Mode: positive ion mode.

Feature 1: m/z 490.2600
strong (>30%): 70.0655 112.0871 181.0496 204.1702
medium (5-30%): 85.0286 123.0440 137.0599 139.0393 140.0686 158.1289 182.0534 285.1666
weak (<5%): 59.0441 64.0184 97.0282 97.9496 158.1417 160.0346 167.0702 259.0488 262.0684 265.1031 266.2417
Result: Low-mass fragments fit 85.0286 C4H5O2+, 70.0655 C4H8N+. Retention time: 1.5 min.

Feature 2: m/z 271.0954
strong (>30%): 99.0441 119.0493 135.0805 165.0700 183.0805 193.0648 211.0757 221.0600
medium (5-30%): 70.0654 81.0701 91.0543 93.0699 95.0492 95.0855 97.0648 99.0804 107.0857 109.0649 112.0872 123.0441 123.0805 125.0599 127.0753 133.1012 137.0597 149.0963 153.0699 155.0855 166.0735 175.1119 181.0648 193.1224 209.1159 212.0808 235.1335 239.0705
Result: Losses from the precursor: CH4O to 239.0705, C2H4O2 to 211.0757. Low-mass fragments fit 155.0855 C12H11+, 133.1012 C10H13+, 107.0857 C8H11+, 95.0855 C7H11+, 93.0699 C7H9+, 91.0543 C7H7+, 81.0701 C6H9+, 70.0654 C4H8N+. Retention time: 1.9 min.

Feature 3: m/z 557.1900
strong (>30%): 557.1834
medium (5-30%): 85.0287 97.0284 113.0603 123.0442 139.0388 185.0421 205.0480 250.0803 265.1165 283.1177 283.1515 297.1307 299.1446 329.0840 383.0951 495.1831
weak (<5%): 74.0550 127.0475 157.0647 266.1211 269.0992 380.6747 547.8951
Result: Low-mass fragments fit 113.0603 C6H9O2+, 85.0287 C4H5O2+. Retention time: 1.4 min.

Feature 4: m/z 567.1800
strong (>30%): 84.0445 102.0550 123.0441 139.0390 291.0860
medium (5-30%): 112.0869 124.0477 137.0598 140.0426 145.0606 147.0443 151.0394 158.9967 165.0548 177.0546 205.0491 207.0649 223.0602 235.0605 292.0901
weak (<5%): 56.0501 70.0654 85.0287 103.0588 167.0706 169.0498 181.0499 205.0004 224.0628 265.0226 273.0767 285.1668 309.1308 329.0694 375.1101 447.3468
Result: Low-mass fragments fit 102.0550 C4H8NO2+, 84.0445 C4H6NO+. Candidate ion formulas, none certain: C18H36N2O16P+ (97% of fragment height). Retention time: 1.5 min.

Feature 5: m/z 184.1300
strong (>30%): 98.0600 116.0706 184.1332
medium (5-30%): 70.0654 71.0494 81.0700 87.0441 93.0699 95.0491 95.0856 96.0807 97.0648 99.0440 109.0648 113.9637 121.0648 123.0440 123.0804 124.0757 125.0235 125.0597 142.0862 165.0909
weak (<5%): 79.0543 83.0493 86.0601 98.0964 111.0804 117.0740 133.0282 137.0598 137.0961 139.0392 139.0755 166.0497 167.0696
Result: Unassigned. Retention time: 0.4 min.

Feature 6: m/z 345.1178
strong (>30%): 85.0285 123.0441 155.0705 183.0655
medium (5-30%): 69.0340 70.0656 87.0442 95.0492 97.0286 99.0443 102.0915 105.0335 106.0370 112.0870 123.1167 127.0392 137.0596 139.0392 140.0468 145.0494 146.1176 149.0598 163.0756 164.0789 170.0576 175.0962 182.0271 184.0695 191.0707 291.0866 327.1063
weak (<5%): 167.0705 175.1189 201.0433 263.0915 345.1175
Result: Losses from the precursor: C6H10O5 to 183.0655. Low-mass fragments fit 123.1167 C9H15+, 87.0442 C4H7O2+, 85.0285 C4H5O2+, 70.0656 C4H8N+. Retention time: 1.3 min.

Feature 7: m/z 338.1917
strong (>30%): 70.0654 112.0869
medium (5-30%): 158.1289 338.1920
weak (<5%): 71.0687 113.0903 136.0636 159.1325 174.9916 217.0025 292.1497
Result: Losses from the precursor: C6H12O6 to 158.1289. Low-mass fragments fit 70.0654 C4H8N+. Candidate ion formulas, none certain: C13H28N3O7+ (78% of fragment height). Retention time: 0.4 min.

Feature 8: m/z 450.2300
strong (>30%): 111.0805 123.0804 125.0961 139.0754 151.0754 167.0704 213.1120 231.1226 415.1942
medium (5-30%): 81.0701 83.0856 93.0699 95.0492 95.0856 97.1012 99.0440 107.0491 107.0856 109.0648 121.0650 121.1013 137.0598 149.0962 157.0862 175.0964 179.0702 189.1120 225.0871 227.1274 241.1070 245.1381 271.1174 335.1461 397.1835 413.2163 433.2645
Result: Losses from the precursor: H2O + NH3 to 415.1942. Low-mass fragments fit 107.0856 C8H11+, 97.1012 C7H13+, 95.0856 C7H11+, 93.0699 C7H9+, 83.0856 C6H11+, 81.0701 C6H9+. Candidate ion formulas, none certain: C24H36NO5S+ (100% of fragment height); C20H36NO10+ (100% of fragment height). Retention time: 2.5 min.

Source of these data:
Species: Homo sapiens
Instrument: Q Exactive
Time: day 2
Material: oral cavity swab
Extract: ethanol-water (9:1)
Method: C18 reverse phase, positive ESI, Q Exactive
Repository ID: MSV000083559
